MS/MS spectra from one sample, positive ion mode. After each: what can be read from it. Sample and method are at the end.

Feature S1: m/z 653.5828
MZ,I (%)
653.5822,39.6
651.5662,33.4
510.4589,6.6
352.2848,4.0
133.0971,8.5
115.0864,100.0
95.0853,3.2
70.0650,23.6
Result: Ion C39H77N2O5+, likely [M+H]+ of C39H76N2O5; structure open. Likely class: Carboxylic acids and derivatives. RT 23.4 min.
Structure candidates for C39H76N2O5 [M+H]+, most likely first: CCCCCCCCCCCCCCCCC(=O)OC(CCCCCCCCCCCCCC)CC(=O)NC(CCCN)C(=O)O, p=15%; CC(C)CCCCCCCCCCCCCC(=O)OC(CCCCCCCCCCCC(C)C)CC(=O)NC(CCCN)C(=O)O (in silico), p=6%; CCCCCCCCCCCCCCCCC(=O)OC(CCCCCCCC)CCCCCCCC(=O)NC(CCCN)C(=O)O, p=3%; something else, p=76%
Assigned peaks: 653.5822 C39H77N2O5+ precursor; 133.0971 C5H13N2O2+; 115.0864 C5H11N2O+; 70.0650 C4H8N+

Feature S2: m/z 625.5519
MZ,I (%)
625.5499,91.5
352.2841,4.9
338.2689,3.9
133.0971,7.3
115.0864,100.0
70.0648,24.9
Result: Ion C37H73N2O5+, likely [M+H]+ of C37H72N2O5; structure open. Likely class: Carboxylic acids and derivatives. RT 23.6 min.
Structure candidates for C37H72N2O5 [M+H]+, most likely first: CCCCCCCCCCCCCCCC(=O)OC(CCCCCCCCCCCCC)CC(=O)NC(CCCN)C(=O)O, p=20%; CCCCCCCCCCCCCCCC(=O)OC(CCCCCCCC)CCCCCCC(=O)NC(CCCN)C(=O)O, p=5%; something else, p=75%
Assigned peaks: 625.5499 C37H73N2O5+ precursor; 352.2841 C21H38NO3+; 133.0971 C5H13N2O2+; 115.0864 C5H11N2O+; 70.0648 C4H8N+

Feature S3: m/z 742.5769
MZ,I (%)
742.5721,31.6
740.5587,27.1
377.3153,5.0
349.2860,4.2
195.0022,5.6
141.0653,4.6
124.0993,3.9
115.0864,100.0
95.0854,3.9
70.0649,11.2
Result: Tentative composition C44H81KNO5+. Another ion of the same compound would help confirm this. Much of the strong signal is not assigned to this ion. RT 23.6 min.

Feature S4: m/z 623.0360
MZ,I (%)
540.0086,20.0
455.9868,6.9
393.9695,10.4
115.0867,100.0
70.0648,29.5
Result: Fragments with one fitting formula: 115.0867 C5H11N2O+, 70.0648 C4H8N+. Possible markers: 70.0648 (proline immonium). RT 23.7 min.

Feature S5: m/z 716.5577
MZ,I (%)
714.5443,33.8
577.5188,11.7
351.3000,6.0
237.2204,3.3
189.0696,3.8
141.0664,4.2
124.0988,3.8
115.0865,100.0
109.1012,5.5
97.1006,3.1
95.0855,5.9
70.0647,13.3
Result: Fragments with one fitting formula: 115.0865 C5H11N2O+, 109.1012 C8H13+, 95.0855 C7H11+, 70.0647 C4H8N+. RT 23.7 min.

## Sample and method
Source: Vibrio
Instrument: impact II
Medium: agar
Strain: Of-T7-21
Extract: Lyophilized
Data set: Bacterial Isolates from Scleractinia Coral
